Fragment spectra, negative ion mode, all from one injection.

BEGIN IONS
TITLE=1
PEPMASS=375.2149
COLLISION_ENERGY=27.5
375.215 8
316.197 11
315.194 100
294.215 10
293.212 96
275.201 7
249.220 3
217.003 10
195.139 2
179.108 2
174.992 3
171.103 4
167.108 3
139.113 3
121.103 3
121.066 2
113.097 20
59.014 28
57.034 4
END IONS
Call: Losses from the precursor: C2H4O2 to 315.194. Low-mass fragments fit 113.097 C7H13O-, 59.014 C2H3O2-.

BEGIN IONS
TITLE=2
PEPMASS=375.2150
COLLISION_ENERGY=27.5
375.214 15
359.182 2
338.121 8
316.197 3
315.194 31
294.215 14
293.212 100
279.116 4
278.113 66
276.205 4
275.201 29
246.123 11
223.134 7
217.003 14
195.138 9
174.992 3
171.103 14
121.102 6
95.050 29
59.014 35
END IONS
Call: Losses from the precursor: C2H4O2 to 315.194. Low-mass fragments fit 121.102 C9H13-, 95.050 C6H7O-, 59.014 C2H3O2-.

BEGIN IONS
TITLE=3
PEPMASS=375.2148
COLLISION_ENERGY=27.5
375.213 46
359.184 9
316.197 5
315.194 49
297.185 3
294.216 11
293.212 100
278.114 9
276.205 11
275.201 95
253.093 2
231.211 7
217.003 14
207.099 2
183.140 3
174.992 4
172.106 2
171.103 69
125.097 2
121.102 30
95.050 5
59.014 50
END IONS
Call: Losses from the precursor: C2H4O2 to 315.194. Low-mass fragments fit 171.103 C9H15O3-, 121.102 C9H13-, 59.014 C2H3O2-.

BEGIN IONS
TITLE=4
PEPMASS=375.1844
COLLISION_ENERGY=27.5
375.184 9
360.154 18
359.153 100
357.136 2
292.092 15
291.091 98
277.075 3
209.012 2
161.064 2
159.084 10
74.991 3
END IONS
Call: Ranked ion formulas (unconfirmed): C20H28N2O3P- (60% of fragment height).

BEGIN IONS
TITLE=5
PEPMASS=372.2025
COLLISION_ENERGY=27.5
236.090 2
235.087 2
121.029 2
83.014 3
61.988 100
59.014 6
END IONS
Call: Ranked ion formulas (unconfirmed): C18H30NO7- (73% of fragment height). Low-mass fragments fit 59.014 C2H3O2-.

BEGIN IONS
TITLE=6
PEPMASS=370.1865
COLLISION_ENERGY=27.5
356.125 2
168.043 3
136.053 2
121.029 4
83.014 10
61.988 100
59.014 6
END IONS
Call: Ranked ion formulas (unconfirmed): C18H28NO7- (74% of fragment height). Under C18H28NO7-: peaks explained: 121.029 C7H5O2-, 83.014 C4H3O2-, 59.014 C2H3O2-.

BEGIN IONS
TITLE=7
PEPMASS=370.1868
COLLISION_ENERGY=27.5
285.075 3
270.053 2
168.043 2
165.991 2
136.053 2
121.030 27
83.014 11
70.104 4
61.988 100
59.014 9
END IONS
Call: Ranked ion formulas (unconfirmed): C18H28NO7- (71% of fragment height). Under C18H28NO7-: fragments: 121.030 C7H5O2-, 83.014 C4H3O2-, 59.014 C2H3O2-.

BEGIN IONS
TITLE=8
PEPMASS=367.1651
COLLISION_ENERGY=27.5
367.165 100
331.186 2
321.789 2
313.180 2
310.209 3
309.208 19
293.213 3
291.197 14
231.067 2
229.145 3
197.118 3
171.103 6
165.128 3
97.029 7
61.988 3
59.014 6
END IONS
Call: Low-mass fragments fit 171.103 C9H15O3-, 97.029 C5H5O2-, 59.014 C2H3O2-.

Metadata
Organism listed for the study: Erythrina variegata
Acquired on: Q Exactive
Title: Reference metabolome of Erythrina variegata, several tissues, redundant spectra removed
